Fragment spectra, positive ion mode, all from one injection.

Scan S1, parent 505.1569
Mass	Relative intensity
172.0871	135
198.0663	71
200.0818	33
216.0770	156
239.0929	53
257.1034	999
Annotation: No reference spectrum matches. Ranked ion formulas (unconfirmed): C22H25N4O10+ 0.11. By mass alone: 172.0871 C10H10N3+. Collision energy 27.5.

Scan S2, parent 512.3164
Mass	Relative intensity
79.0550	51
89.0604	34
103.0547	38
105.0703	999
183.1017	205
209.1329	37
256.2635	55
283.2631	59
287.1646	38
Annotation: Ion formula probably C34H42NO3+. Collision energy 27.5.
Annotated peaks: 183.1017 = C10H15O3+ | 105.0703 = C8H9+ | 79.0550 = C6H7+

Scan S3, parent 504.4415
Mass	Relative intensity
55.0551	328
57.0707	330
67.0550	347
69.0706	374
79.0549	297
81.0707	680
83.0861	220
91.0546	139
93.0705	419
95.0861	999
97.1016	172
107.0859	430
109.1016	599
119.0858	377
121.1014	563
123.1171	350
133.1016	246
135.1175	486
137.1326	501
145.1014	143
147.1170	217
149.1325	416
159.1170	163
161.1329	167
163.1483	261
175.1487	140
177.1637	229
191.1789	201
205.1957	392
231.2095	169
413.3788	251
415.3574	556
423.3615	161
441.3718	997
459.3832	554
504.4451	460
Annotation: C32H58NO3+; most likely C32H54O3 as [M+NH4]+. No structure assigned. Collision energy 27.5.
Annotated peaks: 504.4451 = C32H58NO3+ (precursor) | 459.3832 = C30H51O3+ | 415.3574 = C28H47O2+ | 413.3788 = C29H49O+ | 205.1957 = C15H25+ | 191.1789 = C14H23+ | 177.1637 = C13H21+ | 175.1487 = C13H19+ | 163.1483 = C12H19+ | 161.1329 = C12H17+ | 159.1170 = C12H15+ | 149.1325 = C11H17+ | 147.1170 = C11H15+ | 145.1014 = C11H13+ | 137.1326 = C10H17+ | 135.1175 = C10H15+ | 133.1016 = C10H13+ | 123.1171 = C9H15+ | 121.1014 = C9H13+ | 119.0858 = C9H11+ | 109.1016 = C8H13+ | 107.0859 = C8H11+ | 97.1016 = C7H13+ | 95.0861 = C7H11+ | 93.0705 = C7H9+ | 91.0546 = C7H7+ | 83.0861 = C6H11+ | 81.0707 = C6H9+ | 79.0549 = C6H7+ | 69.0706 = C5H9+ | 67.0550 = C5H7+ | 57.0707 = C4H9+ | 55.0551 = C4H7+

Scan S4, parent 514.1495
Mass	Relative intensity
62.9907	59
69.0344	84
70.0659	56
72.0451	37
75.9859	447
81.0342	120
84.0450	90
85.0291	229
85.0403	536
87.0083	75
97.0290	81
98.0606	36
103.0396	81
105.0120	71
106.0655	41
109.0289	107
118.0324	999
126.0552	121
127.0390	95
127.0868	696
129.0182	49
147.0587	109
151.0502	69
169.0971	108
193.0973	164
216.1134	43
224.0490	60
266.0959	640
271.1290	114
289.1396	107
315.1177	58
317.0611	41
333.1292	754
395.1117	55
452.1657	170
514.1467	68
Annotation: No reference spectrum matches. Ranked ion formulas (unconfirmed): C21H28N3O10S+ 0.33. By mass alone: 169.0971 C8H13N2O2+, 151.0502 C7H7N2O2+, 127.0868 C6H11N2O+, 127.0390 C6H7O3+, 126.0552 C6H8NO2+, 109.0289 C6H5O2+, 103.0396 C4H7O3+, 97.0290 C5H5O2+, 87.0083 C3H3O3+, 85.0403 C3H5N2O+, 84.0450 C4H6NO+, 81.0342 C5H5O+. Collision energy 27.5.

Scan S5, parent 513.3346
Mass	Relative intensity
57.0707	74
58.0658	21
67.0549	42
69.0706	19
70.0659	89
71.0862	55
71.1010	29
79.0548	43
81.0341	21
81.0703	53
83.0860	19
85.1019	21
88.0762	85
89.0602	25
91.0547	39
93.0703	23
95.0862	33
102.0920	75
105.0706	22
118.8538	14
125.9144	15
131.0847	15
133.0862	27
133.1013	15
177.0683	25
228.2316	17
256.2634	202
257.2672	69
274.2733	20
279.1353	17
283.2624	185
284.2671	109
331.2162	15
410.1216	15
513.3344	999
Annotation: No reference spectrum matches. Formula: undetermined. By mass alone: 133.1013 C10H13+, 133.0862 C6H13O3+, 105.0706 C8H9+, 102.0920 C5H12NO+, 95.0862 C7H11+, 93.0703 C7H9+, 91.0547 C7H7+, 89.0602 C4H9O2+, 88.0762 C4H10NO+, 85.1019 C6H13+, 83.0860 C6H11+, 81.0703 C6H9+, 81.0341 C5H5O+, 79.0548 C6H7+, 67.0549 C5H7+, 58.0658 C3H8N+. Often a marker: 91.0547 (benzyl or tropylium); isomers are possible. Collision energy 27.5.

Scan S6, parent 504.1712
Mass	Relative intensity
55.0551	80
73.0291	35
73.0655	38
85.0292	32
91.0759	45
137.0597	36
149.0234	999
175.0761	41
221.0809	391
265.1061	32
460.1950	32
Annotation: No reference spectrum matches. Ranked ion formulas (unconfirmed): C21H30NO13+ 0.88. Top candidate: [M+NH4]+ of C21H26O13. If C21H30NO13+: assigned ions: 221.0809 C12H13O4+, 175.0761 C11H11O2+, 149.0234 C8H5O3+, 91.0759 C4H11O2+, 55.0551 C4H7+. Collision energy 27.5.

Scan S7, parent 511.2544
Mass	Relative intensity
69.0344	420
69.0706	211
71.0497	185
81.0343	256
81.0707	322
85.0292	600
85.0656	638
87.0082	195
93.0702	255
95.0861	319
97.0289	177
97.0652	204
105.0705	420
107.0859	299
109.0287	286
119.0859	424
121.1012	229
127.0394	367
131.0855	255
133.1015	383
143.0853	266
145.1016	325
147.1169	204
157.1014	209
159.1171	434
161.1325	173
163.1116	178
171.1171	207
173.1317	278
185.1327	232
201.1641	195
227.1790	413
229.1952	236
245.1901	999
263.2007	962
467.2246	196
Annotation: Ion formula probably C26H39O10+. Collision energy 27.5.
Annotated peaks: 263.2007 = C17H27O2+ | 245.1901 = C17H25O+ | 229.1952 = C17H25+ | 227.1790 = C17H23+ | 201.1641 = C15H21+ | 185.1327 = C14H17+ | 171.1171 = C13H15+ | 163.1116 = C11H15O+ | 161.1325 = C12H17+ | 159.1171 = C12H15+ | 157.1014 = C12H13+ | 147.1169 = C11H15+ | 145.1016 = C11H13+ | 143.0853 = C11H11+ | 133.1015 = C10H13+ | 131.0855 = C10H11+ | 127.0394 = C6H7O3+ | 121.1012 = C9H13+ | 119.0859 = C9H11+ | 109.0287 = C6H5O2+ | 107.0859 = C8H11+ | 105.0705 = C8H9+ | 97.0652 = C6H9O+ | 97.0289 = C5H5O2+ | 95.0861 = C7H11+ | 93.0702 = C7H9+ | 87.0082 = C3H3O3+ | 85.0656 = C5H9O+ | 85.0292 = C4H5O2+ | 81.0707 = C6H9+ | 81.0343 = C5H5O+ | 71.0497 = C4H7O+ | 69.0706 = C5H9+ | 69.0344 = C4H5O+

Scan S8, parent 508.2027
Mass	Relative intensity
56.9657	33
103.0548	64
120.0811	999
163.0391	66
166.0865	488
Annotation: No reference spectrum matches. Formula: undetermined. By mass alone: 120.0811 C8H10N+, 103.0548 C8H7+. Often a marker: 120.0811 (phenylalanine immonium); isomers are possible. Collision energy 27.5.

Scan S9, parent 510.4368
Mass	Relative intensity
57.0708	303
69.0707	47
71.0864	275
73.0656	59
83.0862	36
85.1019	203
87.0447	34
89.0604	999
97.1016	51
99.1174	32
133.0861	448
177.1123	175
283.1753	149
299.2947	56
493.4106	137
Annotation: Tentatively CCCCCCCCCCCCCCCOCCOCCOCCOCCOCCOCCO or a related isomer (C27H56O7, [M+NH4]+). Collision energy 27.5.
Chance of each structure for C27H56O7 [M+NH4]+: CCCCCCCCCCCCCCCOCCOCCOCCOCCOCCOCCO 0.64 | not listed 0.36
Annotated peaks: 493.4106 = C27H57O7+ | 283.1753 = C12H27O7+ | 97.1016 = C7H13+ | 85.1019 = C6H13+ | 73.0656 = C4H9O+ | 71.0864 = C5H11+ | 69.0707 = C5H9+ | 57.0708 = C4H9+

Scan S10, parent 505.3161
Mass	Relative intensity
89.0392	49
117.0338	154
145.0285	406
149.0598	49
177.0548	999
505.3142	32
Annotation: Ion formula probably C29H45O7+. Collision energy 27.5.
Chance of each structure: COc1cc(C=CC(=O)OCCCCCCCCCCCCCCC2C(=O)OC(C)C2O)ccc1O as [M+H]+ (in silico) 0.06 | COc1cc(C=CC(=O)OCCCCCCCCCCCCCCCC(=O)OC(CO)CO)ccc1O as [M+H-H2O]+ 0.06 | not listed 0.88
Annotated peaks: 505.3142 = C29H45O7+ (precursor) | 177.0548 = C10H9O3+ | 149.0598 = C9H9O2+ | 145.0285 = C9H5O2+ | 117.0338 = C8H5O+ | 89.0392 = C7H5+

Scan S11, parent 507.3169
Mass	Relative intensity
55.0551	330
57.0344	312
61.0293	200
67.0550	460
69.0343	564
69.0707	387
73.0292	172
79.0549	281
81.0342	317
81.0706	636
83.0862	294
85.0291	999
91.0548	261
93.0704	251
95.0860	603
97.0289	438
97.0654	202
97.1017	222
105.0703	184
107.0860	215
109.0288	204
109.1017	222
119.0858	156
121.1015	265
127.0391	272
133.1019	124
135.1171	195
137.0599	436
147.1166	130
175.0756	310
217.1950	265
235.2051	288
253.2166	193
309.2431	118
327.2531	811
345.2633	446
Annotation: Ion formula probably C25H47O10+. Collision energy 27.5.
Annotated peaks: 345.2633 = C19H37O5+ | 327.2531 = C19H35O4+ | 309.2431 = C19H33O3+ | 253.2166 = C16H29O2+ | 217.1950 = C16H25+ | 175.0756 = C11H11O2+ | 147.1166 = C11H15+ | 137.0599 = C8H9O2+ | 135.1171 = C10H15+ | 133.1019 = C10H13+ | 127.0391 = C6H7O3+ | 121.1015 = C9H13+ | 119.0858 = C9H11+ | 109.1017 = C8H13+ | 109.0288 = C6H5O2+ | 107.0860 = C8H11+ | 105.0703 = C8H9+ | 97.1017 = C7H13+ | 97.0654 = C6H9O+ | 97.0289 = C5H5O2+ | 95.0860 = C7H11+ | 93.0704 = C7H9+ | 91.0548 = C7H7+ | 85.0291 = C4H5O2+ | 83.0862 = C6H11+ | 81.0706 = C6H9+ | 81.0342 = C5H5O+ | 79.0549 = C6H7+ | 73.0292 = C3H5O2+ | 69.0707 = C5H9+ | 69.0343 = C4H5O+ | 67.0550 = C5H7+ | 61.0293 = C2H5O2+ | 57.0344 = C3H5O+ | 55.0551 = C4H7+

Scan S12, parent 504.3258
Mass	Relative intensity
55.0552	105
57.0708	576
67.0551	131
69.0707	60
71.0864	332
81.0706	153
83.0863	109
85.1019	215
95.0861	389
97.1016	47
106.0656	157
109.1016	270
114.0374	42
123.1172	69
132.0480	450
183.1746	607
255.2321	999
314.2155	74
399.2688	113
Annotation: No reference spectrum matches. Formula: undetermined. By mass alone: 123.1172 C9H15+, 109.1016 C8H13+, 106.0656 C7H8N+, 95.0861 C7H11+, 85.1019 C6H13+. Collision energy 27.5.

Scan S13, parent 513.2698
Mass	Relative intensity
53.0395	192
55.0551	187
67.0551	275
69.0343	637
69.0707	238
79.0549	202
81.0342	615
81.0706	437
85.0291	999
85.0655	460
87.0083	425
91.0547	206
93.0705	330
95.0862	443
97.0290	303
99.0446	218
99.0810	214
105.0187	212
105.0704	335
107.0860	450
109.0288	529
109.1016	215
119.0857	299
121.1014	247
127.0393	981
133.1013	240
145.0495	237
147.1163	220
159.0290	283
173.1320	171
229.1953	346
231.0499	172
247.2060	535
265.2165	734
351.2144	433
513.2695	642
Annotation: C26H41O10+; most likely C26H40O10 as [M+H]+. No structure assigned. Collision energy 27.5.
Annotated peaks: 513.2695 = C26H41O10+ (precursor) | 265.2165 = C17H29O2+ | 247.2060 = C17H27O+ | 231.0499 = C9H11O7+ | 229.1953 = C17H25+ | 173.1320 = C13H17+ | 159.0290 = C6H7O5+ | 147.1163 = C11H15+ | 145.0495 = C6H9O4+ | 133.1013 = C10H13+ | 127.0393 = C6H7O3+ | 121.1014 = C9H13+ | 119.0857 = C9H11+ | 109.1016 = C8H13+ | 109.0288 = C6H5O2+ | 107.0860 = C8H11+ | 105.0704 = C8H9+ | 105.0187 = C3H5O4+ | 99.0810 = C6H11O+ | 99.0446 = C5H7O2+ | 97.0290 = C5H5O2+ | 95.0862 = C7H11+ | 93.0705 = C7H9+ | 91.0547 = C7H7+ | 87.0083 = C3H3O3+ | 85.0655 = C5H9O+ | 85.0291 = C4H5O2+ | 81.0706 = C6H9+ | 81.0342 = C5H5O+ | 79.0549 = C6H7+ | 69.0707 = C5H9+ | 69.0343 = C4H5O+ | 67.0551 = C5H7+ | 55.0551 = C4H7+ | 53.0395 = C4H5+

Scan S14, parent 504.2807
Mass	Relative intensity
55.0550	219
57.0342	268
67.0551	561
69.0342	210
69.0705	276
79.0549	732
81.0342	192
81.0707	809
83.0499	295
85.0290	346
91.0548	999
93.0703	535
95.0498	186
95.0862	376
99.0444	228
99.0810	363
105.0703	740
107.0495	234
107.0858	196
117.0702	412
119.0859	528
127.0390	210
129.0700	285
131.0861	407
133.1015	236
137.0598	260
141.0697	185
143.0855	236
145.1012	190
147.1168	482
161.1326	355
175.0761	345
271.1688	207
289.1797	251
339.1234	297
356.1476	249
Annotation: C24H42NO10+; most likely C24H38O10 as [M+NH4]+. No structure assigned. Collision energy 27.5.
Annotated peaks: 356.1476 = C17H24O8+• | 175.0761 = C11H11O2+ | 161.1326 = C12H17+ | 147.1168 = C11H15+ | 145.1012 = C11H13+ | 143.0855 = C11H11+ | 141.0697 = C11H9+ | 137.0598 = C8H9O2+ | 133.1015 = C10H13+ | 131.0861 = C10H11+ | 129.0700 = C10H9+ | 127.0390 = C6H7O3+ | 119.0859 = C9H11+ | 117.0702 = C9H9+ | 107.0858 = C8H11+ | 107.0495 = C7H7O+ | 105.0703 = C8H9+ | 99.0810 = C6H11O+ | 99.0444 = C5H7O2+ | 95.0862 = C7H11+ | 95.0498 = C6H7O+ | 93.0703 = C7H9+ | 91.0548 = C7H7+ | 85.0290 = C4H5O2+ | 83.0499 = C5H7O+ | 81.0707 = C6H9+ | 81.0342 = C5H5O+ | 79.0549 = C6H7+ | 69.0705 = C5H9+ | 69.0342 = C4H5O+ | 67.0551 = C5H7+ | 57.0342 = C3H5O+ | 55.0550 = C4H7+

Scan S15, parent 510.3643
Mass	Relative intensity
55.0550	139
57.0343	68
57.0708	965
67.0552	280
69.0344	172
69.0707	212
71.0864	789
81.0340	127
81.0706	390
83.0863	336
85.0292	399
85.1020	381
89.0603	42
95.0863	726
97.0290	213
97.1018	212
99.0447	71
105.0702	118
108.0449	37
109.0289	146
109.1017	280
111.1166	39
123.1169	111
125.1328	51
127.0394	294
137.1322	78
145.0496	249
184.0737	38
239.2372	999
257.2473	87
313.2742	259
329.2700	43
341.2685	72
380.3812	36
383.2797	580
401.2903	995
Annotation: Tentatively CCCCCCCCCCCCCCCC(=O)OCC1OC(OCC(O)CO)C(O)C(O)C1O or a related isomer (C25H48O9, [M+NH4]+). Collision energy 27.5.
Chance of each structure for C25H48O9 [M+NH4]+: CCCCCCCCCCCCCCCC(=O)OCC1OC(OCC(O)CO)C(O)C(O)C1O 0.23 | not listed 0.77
Annotated peaks: 401.2903 = C22H41O6+ | 383.2797 = C22H39O5+ | 329.2700 = C19H37O4+ | 313.2742 = C19H37O3+ | 257.2473 = C16H33O2+ | 239.2372 = C16H31O+ | 145.0496 = C6H9O4+ | 137.1322 = C10H17+ | 127.0394 = C6H7O3+ | 125.1328 = C9H17+ | 123.1169 = C9H15+ | 109.1017 = C8H13+ | 109.0289 = C6H5O2+ | 105.0702 = C8H9+ | 99.0447 = C5H7O2+ | 97.1018 = C7H13+ | 97.0290 = C5H5O2+ | 95.0863 = C7H11+ | 89.0603 = C4H9O2+ | 85.1020 = C6H13+ | 85.0292 = C4H5O2+ | 83.0863 = C6H11+ | 81.0706 = C6H9+ | 81.0340 = C5H5O+ | 71.0864 = C5H11+ | 69.0707 = C5H9+ | 69.0344 = C4H5O+ | 67.0552 = C5H7+ | 57.0708 = C4H9+ | 57.0343 = C3H5O+ | 55.0550 = C4H7+

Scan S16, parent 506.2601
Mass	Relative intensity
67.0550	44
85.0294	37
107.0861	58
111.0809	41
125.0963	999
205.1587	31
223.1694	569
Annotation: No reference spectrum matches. Ranked ion formulas (unconfirmed): C23H40NO11+ 0.81. Top candidate: [M+NH4]+ of C23H36O11. If C23H40NO11+: assigned ions: 223.1694 C14H23O2+, 125.0963 C8H13O+, 111.0809 C7H11O+, 107.0861 C8H11+, 67.0550 C5H7+. Collision energy 27.5.

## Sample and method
Study organism: Adiantum capillus-veneris
Acquired on: Q Exactive
Dataset: Reference metabolome of Adiantum capillus-veneris, several tissues, redundant spectra removed
